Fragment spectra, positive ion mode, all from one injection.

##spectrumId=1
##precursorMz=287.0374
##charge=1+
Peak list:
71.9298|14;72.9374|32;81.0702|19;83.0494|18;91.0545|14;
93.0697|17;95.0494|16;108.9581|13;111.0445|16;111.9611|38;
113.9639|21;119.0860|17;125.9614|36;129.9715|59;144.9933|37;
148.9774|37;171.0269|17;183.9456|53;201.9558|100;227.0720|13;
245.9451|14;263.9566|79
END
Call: Fragments with one fitting formula: 91.0545 C7H7+, 83.0494 C5H7O+, 81.0702 C6H9+. tR 935 s.

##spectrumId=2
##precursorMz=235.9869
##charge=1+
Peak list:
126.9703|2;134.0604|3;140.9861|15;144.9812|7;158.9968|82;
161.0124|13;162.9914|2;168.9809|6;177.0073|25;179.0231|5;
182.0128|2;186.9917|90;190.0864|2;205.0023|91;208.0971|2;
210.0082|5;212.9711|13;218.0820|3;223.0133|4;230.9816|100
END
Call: Reads as metal adduct ion. tR 951 s.

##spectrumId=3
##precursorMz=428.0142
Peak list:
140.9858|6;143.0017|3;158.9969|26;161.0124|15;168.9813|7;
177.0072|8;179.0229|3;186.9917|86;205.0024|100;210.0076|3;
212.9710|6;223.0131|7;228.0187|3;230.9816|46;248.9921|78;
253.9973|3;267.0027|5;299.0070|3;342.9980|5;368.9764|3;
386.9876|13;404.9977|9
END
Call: Not annotated. tR 955 s.

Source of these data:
Study organism: Solanum lycopersicum
MS platform: Q Exactive
Preparation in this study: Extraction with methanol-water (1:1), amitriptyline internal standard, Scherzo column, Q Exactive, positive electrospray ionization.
Run details: extract: methanol-water (1:1); method: Scherzo column, positive ESI, Q Exactive
Dataset: Tomato Endophyte Positive Mode
Keywords: Tomato, Endophyte
